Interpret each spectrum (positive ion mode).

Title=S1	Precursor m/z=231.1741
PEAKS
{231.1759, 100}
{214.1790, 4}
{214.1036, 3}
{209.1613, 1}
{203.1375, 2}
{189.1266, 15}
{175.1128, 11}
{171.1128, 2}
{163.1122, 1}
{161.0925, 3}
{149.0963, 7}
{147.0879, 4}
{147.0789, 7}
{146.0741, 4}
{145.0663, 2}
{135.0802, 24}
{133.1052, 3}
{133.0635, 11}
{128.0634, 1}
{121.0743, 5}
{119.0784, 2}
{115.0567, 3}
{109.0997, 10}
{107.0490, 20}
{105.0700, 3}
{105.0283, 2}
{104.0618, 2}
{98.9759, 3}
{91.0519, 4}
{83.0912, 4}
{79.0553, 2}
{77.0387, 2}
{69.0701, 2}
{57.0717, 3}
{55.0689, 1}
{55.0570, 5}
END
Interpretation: Losses from the precursor: C3H6 to 189.1266. Low-mass fragments fit 163.1122 C11H15O+, 149.0963 C10H13O+, 105.0700 C8H9+, 77.0387 C6H5+, 69.0701 C5H9+. Tentative formulas, best first: C16H23O+ (score 0.46, explains 38%). Eluted at 1.1 min.

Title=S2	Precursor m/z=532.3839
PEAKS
{532.3859, 100} (C28H54NO8+ precursor)
{515.3578, 33} (C28H51O8+ (NH3 lost))
{515.3053, 2}
{497.3327, 1}
{473.2080, 3}
{472.1969, 1}
{471.3109, 1}
{435.3426, 1}
{403.2327, 12} (C20H35O8+ from *c1ccc(OCCOCCOCCOCCOCCOCCOCCO)cc1)
{372.1665, 1}
{359.2126, 2}
{277.2128, 5}
{253.1406, 1}
{233.1989, 2}
{233.1889, 2} (C16H25O+ from *CCOc1ccc(C(C)(C)CC(C)(C)C)cc1)
{209.1200, 3}
{177.1098, 2}
{165.0865, 2}
{147.0799, 1}
{133.0884, 3}
{89.0606, 3}
END
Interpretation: Likely CC(C)(C)CC(C)(C)c1ccc(OCCOCCOCCOCCOCCOCCOCCO)cc1 (C28H50O8, [M+NH4]+). Likely class: Benzene and substituted derivatives. Confidence 0.72. Eluted at 1.1 min.
Possible structures for C28H50O8 [M+NH4]+ (probability): CC(C)(C)CC(C)(C)c1ccc(OCCOCCOCCOCCOCCOCCOCCO)cc1 (0.72); CCCCCC(C)(C)c1ccc(OCCOCCOCCOCCOCCOCCOCCO)cc1 (0.03); none of these (0.25)

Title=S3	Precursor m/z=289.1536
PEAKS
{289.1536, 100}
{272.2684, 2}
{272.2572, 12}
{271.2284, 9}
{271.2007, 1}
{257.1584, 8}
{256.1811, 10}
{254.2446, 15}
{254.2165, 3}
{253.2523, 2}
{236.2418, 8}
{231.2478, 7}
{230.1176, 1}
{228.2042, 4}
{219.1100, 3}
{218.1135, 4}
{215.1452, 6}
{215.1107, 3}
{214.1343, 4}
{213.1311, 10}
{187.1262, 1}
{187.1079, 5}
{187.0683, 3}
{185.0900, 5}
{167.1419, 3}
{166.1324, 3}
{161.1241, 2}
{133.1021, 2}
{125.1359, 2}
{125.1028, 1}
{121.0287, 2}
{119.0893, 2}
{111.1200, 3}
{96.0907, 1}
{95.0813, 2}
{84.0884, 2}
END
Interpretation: Composition C12H27NaO4P+; not identified further. This ion alone may not settle the call. Eluted at 1.1 min.

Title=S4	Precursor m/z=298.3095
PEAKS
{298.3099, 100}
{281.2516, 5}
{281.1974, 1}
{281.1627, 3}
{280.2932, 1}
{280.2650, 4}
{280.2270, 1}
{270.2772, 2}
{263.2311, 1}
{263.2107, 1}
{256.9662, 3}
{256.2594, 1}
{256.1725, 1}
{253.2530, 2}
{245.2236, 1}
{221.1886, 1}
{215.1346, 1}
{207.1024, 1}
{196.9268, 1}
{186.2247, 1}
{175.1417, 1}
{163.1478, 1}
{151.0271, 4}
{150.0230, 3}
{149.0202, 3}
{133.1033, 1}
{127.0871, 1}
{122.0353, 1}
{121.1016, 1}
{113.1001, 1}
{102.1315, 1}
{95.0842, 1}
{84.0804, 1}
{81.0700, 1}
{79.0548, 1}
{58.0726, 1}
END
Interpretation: Tentative composition C19H40NO+. This scan alone may not settle the call. Eluted at 1.1 min.

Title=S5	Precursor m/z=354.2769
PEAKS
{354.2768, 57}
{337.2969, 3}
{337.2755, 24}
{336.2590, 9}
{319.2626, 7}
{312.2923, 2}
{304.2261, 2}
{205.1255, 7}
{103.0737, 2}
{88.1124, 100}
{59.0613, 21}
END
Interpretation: Low-mass fragments fit 88.1124 C5H14N+, 59.0613 C2H7N2+. Tentative formulas, best first: C19H36N3O3+ (score 0.12, explains 47%). Eluted at 1.1 min.

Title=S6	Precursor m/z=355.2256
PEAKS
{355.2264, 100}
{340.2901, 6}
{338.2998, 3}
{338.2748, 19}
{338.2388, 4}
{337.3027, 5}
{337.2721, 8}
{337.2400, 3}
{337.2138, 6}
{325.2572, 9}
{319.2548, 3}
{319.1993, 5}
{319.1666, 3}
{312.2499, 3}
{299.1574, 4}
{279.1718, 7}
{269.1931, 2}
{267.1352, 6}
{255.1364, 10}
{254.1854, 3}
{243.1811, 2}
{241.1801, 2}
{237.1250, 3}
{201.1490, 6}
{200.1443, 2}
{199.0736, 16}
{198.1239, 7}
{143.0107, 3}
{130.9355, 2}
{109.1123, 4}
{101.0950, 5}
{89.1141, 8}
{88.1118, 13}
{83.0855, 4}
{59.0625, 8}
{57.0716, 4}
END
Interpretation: Composition C16H36O6P+; not identified further. This scan alone may not settle the call. Eluted at 1.1 min.

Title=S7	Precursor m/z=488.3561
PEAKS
{488.3586, 100} (C26H50NO7+ precursor)
{471.3297, 42} (C26H47O7+ (NH3 lost))
{447.1807, 3}
{447.1322, 1}
{406.1988, 1}
{403.1168, 1}
{386.3051, 1}
{365.1597, 3}
{359.2063, 16} (C18H31O7+)
{321.2445, 1}
{277.2170, 6}
{274.2701, 3}
{271.1530, 2} (C14H23O5+)
{233.1867, 3}
{209.1260, 2}
{209.1115, 1}
{177.1151, 2}
{165.0944, 2}
{165.0892, 5}
{133.0874, 3}
{121.0638, 3} (C8H9O+)
{89.0579, 2}
{88.1152, 1}
END
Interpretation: Tentative composition C26H50NO7+. This scan alone may not settle the call. Confidence 0.74. Eluted at 1.2 min.

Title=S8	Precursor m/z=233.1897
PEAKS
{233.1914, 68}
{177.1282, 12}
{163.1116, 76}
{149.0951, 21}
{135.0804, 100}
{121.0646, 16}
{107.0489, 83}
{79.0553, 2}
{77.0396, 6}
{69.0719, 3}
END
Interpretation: Tentative formulas, best first: C16H25O+ (score 0.71, explains 78%). Under C16H25O+: fragments: 177.1282 C12H17O+, 163.1116 C11H15O+, 149.0951 C10H13O+, 135.0804 C9H11O+, 121.0646 C8H9O+, 107.0489 C7H7O+. Eluted at 1.2 min.

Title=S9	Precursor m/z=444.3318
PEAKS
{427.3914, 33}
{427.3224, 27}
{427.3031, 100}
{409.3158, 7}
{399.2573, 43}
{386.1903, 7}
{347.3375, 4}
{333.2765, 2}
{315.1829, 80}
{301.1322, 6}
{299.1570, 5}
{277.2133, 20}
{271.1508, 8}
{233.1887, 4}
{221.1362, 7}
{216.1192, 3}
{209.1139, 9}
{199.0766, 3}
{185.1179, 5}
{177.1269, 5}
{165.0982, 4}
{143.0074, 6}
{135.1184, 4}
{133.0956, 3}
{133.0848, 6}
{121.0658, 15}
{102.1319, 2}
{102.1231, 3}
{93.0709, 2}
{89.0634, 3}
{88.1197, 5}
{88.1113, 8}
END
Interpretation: Losses from the precursor: NH3 to 427.3031. Low-mass fragments fit 88.1113 C5H14N+. Eluted at 1.2 min.

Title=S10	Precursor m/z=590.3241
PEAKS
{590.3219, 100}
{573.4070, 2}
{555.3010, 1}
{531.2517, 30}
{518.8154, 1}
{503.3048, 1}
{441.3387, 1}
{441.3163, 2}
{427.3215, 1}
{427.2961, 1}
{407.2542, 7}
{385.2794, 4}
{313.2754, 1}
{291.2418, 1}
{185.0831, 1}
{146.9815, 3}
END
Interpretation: Tentative composition C30H50NNaO7P+. Eluted at 1.2 min.

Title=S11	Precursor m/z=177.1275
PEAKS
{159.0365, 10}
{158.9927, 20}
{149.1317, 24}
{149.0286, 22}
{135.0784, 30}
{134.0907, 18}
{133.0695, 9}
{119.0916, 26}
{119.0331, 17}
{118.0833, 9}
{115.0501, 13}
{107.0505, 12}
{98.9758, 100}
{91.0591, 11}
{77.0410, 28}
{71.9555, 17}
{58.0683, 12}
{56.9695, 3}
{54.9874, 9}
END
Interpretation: Tentative composition C12H17O+. May be an in-source fragment. Some main peaks are unassigned, so the spectrum may be mixed. Eluted at 1.2 min.

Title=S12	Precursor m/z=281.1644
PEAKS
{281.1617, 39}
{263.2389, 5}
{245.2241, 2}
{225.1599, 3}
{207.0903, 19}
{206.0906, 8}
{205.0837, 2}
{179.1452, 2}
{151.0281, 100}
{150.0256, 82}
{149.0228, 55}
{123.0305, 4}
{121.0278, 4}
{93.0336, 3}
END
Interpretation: Tentative composition C16H23O4+. The selected precursor is its M+2 isotope peak. Eluted at 1.3 min.

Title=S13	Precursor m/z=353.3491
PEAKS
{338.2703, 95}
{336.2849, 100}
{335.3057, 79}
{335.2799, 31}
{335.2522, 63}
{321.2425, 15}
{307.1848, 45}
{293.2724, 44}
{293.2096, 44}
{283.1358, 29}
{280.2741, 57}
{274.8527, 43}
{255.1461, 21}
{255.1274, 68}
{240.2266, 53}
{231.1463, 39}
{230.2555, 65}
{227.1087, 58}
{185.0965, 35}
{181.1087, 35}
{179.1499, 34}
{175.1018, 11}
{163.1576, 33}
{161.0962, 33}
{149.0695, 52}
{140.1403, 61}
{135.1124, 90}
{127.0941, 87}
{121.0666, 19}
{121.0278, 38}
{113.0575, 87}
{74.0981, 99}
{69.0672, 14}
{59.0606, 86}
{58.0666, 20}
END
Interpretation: Low-mass fragments fit 135.1124 C5H15N2O2+, 59.0606 C2H7N2+. Eluted at 1.3 min.

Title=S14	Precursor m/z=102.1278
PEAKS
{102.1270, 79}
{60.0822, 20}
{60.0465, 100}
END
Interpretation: Tentative composition C6H16N+. Eluted at 1.3 min.

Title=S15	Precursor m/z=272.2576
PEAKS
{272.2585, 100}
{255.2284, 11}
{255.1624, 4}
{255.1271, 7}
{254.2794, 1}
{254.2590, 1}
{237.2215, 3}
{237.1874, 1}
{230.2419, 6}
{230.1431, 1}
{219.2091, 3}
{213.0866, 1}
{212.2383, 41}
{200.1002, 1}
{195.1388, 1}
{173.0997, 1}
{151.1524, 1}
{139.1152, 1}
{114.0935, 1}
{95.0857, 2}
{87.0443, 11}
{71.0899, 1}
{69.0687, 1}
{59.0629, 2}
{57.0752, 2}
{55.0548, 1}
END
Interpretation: Tentative composition C16H34NO2+. This scan alone may not settle the call. Eluted at 1.3 min.

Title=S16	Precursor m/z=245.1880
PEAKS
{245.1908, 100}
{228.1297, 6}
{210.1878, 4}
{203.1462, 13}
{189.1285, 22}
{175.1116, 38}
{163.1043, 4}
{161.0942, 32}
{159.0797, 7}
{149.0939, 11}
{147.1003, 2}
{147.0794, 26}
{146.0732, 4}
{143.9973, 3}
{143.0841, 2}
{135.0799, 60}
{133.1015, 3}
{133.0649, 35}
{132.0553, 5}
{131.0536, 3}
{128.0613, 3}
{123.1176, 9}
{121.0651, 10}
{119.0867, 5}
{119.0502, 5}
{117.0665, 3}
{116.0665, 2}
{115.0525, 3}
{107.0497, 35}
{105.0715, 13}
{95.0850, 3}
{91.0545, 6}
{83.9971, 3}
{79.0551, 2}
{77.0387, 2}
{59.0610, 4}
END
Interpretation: Low-mass fragments fit 123.1176 C9H15+, 59.0610 C2H7N2+. Eluted at 1.3 min.

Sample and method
Source: Mus musculus
Run details: treatment: high-fat diet plus streptozotocin, diet reversed to control; strain: C57BL/6; time: 24 weeks of age; material: dorsal root ganglia
Study: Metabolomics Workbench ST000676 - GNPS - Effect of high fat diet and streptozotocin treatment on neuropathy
